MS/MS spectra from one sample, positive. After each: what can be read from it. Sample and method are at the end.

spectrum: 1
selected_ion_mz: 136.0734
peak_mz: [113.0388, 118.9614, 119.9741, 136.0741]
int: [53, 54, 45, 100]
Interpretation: Tentative composition C6H11NNaO+. Another ion of the same compound would help confirm this. RT = 1.2 min

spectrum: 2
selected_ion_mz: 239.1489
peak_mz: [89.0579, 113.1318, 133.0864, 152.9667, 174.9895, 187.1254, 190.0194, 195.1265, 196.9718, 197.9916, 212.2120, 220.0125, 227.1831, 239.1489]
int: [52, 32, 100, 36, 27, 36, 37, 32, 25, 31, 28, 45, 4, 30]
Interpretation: [M+H]+ of C10H22O6; best candidate, uncertain: pentaethylene glycol, OCCOCCOCCOCCOCCO. Much of the strong signal is not assigned to this ion. RT = 1.3 min

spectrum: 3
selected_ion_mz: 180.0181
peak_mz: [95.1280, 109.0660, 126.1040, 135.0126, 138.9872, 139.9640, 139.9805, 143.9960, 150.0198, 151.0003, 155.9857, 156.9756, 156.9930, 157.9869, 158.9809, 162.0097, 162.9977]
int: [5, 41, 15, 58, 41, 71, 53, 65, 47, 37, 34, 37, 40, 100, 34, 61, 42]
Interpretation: Neutral losses: 2 H2O to 143.9960. RT = 1.9 min

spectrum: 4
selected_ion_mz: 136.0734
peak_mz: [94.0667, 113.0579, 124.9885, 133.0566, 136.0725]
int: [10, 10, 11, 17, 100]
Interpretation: Tentative composition C6H11NNaO+. A better scan would help confirm this. RT = 4.5 min

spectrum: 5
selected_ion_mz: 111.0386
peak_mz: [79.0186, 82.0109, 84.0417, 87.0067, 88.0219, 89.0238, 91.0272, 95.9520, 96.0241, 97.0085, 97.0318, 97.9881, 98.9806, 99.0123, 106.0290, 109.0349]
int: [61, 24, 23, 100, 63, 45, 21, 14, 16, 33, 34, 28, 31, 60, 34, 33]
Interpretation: Unassigned. RT = 5.5 min

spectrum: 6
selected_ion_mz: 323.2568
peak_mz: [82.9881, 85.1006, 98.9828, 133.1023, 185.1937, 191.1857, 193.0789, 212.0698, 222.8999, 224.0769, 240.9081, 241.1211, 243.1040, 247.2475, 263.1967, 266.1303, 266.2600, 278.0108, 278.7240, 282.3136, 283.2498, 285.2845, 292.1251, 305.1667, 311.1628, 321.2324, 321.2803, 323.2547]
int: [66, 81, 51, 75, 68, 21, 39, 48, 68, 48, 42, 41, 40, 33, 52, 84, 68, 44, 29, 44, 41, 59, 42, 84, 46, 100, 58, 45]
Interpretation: Not annotated. RT = 6.7 min

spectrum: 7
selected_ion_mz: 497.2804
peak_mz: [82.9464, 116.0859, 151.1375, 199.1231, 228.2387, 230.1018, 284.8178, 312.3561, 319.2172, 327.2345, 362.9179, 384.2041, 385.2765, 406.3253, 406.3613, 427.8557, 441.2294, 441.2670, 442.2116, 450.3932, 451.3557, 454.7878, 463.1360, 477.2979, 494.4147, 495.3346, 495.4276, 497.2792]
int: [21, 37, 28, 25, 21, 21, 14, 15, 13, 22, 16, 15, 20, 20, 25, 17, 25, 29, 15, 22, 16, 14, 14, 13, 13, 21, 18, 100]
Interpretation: Tentative composition C28H43NaO4P+. Another ion of the same compound would help confirm this. Much of the strong signal is not assigned to this ion. RT = 7.7 min

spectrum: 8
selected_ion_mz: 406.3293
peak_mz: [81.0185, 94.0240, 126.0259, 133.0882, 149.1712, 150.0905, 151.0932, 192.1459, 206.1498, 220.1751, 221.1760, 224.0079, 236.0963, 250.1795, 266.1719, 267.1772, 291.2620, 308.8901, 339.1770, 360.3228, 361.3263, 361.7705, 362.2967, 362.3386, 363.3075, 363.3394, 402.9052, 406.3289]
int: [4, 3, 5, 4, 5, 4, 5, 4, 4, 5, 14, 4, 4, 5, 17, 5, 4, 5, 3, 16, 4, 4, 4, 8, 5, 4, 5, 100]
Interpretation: Tentative composition C25H44NO3+. A better scan would help confirm this. RT = 7.9 min

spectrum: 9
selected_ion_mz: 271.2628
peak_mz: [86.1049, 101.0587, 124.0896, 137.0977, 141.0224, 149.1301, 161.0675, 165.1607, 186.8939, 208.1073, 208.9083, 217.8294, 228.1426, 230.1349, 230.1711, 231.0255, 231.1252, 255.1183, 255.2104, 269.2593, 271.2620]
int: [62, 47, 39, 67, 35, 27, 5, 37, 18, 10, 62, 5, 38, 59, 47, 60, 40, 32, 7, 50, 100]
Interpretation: Tentative composition C17H35O2+. A better scan would help confirm this. Much of the strong signal is not assigned to this ion. RT = 8.1 min

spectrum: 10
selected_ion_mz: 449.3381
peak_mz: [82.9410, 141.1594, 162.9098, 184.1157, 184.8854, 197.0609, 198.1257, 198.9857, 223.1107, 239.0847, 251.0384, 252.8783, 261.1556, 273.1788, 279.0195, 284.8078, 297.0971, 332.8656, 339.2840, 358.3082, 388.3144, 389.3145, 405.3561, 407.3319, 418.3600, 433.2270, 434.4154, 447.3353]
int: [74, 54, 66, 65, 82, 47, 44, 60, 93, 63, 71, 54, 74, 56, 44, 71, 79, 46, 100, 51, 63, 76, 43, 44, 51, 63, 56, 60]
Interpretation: Tentative composition C26H45N2O4+. Much of the strong signal is not assigned to this ion. RT = 8.6 min

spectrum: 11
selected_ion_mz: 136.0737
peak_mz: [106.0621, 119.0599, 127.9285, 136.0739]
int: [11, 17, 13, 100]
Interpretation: Tentative composition C6H11NNaO+. Another ion of the same compound would help confirm this. RT = 9.5 min

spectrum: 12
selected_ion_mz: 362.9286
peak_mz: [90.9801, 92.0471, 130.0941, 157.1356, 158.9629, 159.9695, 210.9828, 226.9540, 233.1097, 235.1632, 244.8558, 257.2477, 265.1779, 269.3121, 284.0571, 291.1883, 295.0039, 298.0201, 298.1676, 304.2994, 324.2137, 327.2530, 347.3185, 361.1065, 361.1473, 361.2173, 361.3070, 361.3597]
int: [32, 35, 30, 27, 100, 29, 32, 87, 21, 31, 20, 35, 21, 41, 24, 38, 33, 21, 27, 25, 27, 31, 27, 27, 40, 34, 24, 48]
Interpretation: Tentative composition C11H6Cl3N4O2S+. Much of the strong signal is not assigned to this ion. RT = 9.7 min

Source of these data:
Mass spectrometer: maXis
Study design: Skin swabs from Hadza people and from chimpanzees, plus environmental items such as repellents, were profiled by untargeted LC-MS/MS. The design compares skin of different body sites and species against control blanks.
Run type: blank
Method: C18 reversed-phase, positive mode, maXis
Project: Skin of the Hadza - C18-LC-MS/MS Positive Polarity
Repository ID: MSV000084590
